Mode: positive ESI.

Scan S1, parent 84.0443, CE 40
[56.050 25.1 <C3H6N+ loss of CO>; 80.956 3.6; 84.044 100.0 <C4H6NO+ precursor>]
Call: The ion is C4H6NO+. This scan alone may not settle the call. RT 371 s.
Candidates for C4H5NO [M+H]+, with the chance of each: 3-methylideneazetidin-2-one, C=C1CNC1=O: 0.07; 3-ethenylaziridin-2-one, C=CC1NC1=O: 0.03; something else: 0.90

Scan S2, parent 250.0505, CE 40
[145.889 2.4; 160.967 42.2 <C3H6KO3S+ loss of C4H11NO>; 219.894 2.5; 227.020 2.9; 250.051 100.0 <C7H17KNO4S+ precursor>]
Call: Best ion formula, uncertain: C7H17KNO4S+. This ion alone may not settle the call. RT 370 s.

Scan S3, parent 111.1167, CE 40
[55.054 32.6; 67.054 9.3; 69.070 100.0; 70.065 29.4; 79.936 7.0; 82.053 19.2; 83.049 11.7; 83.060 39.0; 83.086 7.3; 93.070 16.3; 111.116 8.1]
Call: Neutral losses: C3H6 to 69.070, C4H8 to 55.054. Low-mass fragments fit 83.086 C6H11+, 69.070 C5H9+, 67.054 C5H7+, 55.054 C4H7+. The spectrum may be mixed. RT 373 s.

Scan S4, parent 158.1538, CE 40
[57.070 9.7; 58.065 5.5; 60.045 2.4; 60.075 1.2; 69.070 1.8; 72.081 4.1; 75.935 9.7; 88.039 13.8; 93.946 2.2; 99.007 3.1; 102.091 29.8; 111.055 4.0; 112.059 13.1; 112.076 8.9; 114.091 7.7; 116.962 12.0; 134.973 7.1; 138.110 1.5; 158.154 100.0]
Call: Best ion formula, uncertain: C9H20NO+. RT 371 s.

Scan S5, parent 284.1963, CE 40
[57.070 32.6 <C4H9+>; 83.085 15.6 <C6H11+>; 88.076 49.3 <C4H10NO+>; 102.091 33.1 <C5H12NO+>; 115.901 14.2; 136.062 100.0; 193.133 15.9 <C11H17N2O+ loss of C3H9NO2>; 232.260 15.3; 232.282 13.9; 239.139 47.4 <C12H19N2O3+ loss of C2H7N>]
Call: Best ion formula, uncertain: C14H26N3O3+. The call may need more than this one scan. RT 374 s.

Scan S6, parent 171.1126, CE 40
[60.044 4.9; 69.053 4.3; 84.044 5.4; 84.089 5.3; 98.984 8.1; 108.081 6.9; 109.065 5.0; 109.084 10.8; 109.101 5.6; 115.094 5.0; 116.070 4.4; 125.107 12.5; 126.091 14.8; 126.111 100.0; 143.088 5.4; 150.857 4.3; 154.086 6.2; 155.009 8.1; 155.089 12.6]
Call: Likely formula C8H14N2O2 ([M+H]+, ion C8H15N2O2+). Much of the strong signal is not assigned to this ion. RT 374 s.

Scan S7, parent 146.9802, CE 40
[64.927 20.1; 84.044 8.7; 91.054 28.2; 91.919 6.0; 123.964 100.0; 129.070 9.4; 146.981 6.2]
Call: Unknown. RT 372 s.

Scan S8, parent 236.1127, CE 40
[112.073 13.3; 146.989 28.8; 159.065 100.0 <C7H11O4+ loss of C2H7NO2>]
Call: [M+NH4]+ of C9H14O6; a weak lead is triacetin, CC(=O)OCC(COC(C)=O)OC(C)=O or something close to it. RT 373 s.
Candidates for C9H14O6 [M+NH4]+, with the chance of each: triacetin, CC(=O)OCC(COC(C)=O)OC(C)=O: 0.48; something else: 0.52

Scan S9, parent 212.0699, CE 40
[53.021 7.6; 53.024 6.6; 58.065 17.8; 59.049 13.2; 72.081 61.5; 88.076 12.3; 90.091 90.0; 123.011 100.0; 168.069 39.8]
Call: Low-mass fragments fit 90.091 C4H12NO+, 88.076 C4H10NO+, 72.081 C4H10N+, 59.049 C3H7O+, 58.065 C3H8N+. The spectrum may be mixed. RT 370 s.

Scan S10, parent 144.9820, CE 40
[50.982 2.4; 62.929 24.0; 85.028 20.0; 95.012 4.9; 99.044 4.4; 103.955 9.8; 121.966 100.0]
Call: Likely inorganic or metal-containing ion. This scan alone may not settle the call. RT 372 s.

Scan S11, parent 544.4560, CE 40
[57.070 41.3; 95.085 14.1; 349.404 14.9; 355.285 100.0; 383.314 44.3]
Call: The ion is C31H62NO6+. RT 370 s.

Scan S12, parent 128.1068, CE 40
[55.054 25.6 <C4H7+ loss of C3H7NO>; 58.065 25.8 <C3H8N+ loss of C4H6O>; 60.044 86.4 <C2H6NO+ loss of C5H8>; 61.048 43.4; 69.070 100.0 <C5H9+ loss of C2H5NO>; 70.073 75.9; 71.049 31.1 <C4H7O+ loss of C3H7N>; 71.880 16.2; 83.061 28.3; 83.086 51.1 <C6H11+ loss of CH3NO>; 84.044 46.7 <C4H6NO+ loss of C3H8>; 103.010 16.4; 111.055 26.0; 111.081 39.6 <C7H11O+ loss of NH3>; 112.076 17.7 <C6H10NO+ loss of CH4>; 112.099 28.8]
Call: Likely formula C7H13NO ([M+H]+, ion C7H14NO+). RT 370 s.

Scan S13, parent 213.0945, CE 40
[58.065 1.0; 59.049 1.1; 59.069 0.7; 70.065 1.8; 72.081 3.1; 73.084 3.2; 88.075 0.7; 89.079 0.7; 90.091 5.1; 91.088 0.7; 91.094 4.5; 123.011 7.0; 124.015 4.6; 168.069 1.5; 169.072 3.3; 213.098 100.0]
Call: Low-mass fragments fit 90.091 C4H12NO+, 88.075 C4H10NO+, 59.049 C3H7O+, 58.065 C3H8N+. The spectrum may be mixed. RT 374 s.

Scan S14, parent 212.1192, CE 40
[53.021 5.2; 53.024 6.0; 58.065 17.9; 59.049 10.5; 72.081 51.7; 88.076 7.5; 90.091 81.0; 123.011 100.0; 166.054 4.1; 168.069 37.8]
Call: Low-mass fragments fit 72.081 C4H10N+, 58.065 C3H8N+. The spectrum may be mixed. RT 373 s.

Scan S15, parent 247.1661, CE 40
[83.060 2.2; 107.060 2.1; 124.087 100.0 <C6H10N3+>; 148.087 4.5 <C8H10N3+ loss of C4H9N3>; 165.114 2.3; 232.049 2.6]
Call: Best ion formula, uncertain: C12H19N6+. RT 371 s.

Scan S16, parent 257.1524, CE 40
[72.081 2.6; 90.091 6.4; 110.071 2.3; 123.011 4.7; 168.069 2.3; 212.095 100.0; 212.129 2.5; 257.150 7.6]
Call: Neutral losses: C2H7N to 212.095. Low-mass fragments fit 90.091 C4H12NO+. RT 372 s.

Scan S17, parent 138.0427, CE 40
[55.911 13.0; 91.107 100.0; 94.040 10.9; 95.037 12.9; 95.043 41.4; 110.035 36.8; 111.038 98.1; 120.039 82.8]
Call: Low-mass fragments fit 110.035 C4H4N3O+, 94.040 C4H4N3+. The spectrum may be mixed. RT 371 s.

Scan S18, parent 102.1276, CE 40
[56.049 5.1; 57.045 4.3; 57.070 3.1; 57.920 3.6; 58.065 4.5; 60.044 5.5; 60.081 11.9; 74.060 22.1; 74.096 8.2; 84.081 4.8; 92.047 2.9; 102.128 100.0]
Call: The ion is C6H16N+. The spectrum may be mixed. RT 372 s.

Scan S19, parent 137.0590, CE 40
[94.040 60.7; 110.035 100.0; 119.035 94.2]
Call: Likely formula C8H8O2 ([M+H]+, ion C8H9O2+). The spectrum may be mixed. RT 372 s.

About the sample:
Instrument: Thermo Q Exactive HF-X Orbitrap
Sample metadata: run type: pooled QC; method: data-dependent MS/MS, positive mode; material: Brain; chromatography: HILIC; SeQuant ZIC- pHILIC (150 x 2.1mm,5um)
Study: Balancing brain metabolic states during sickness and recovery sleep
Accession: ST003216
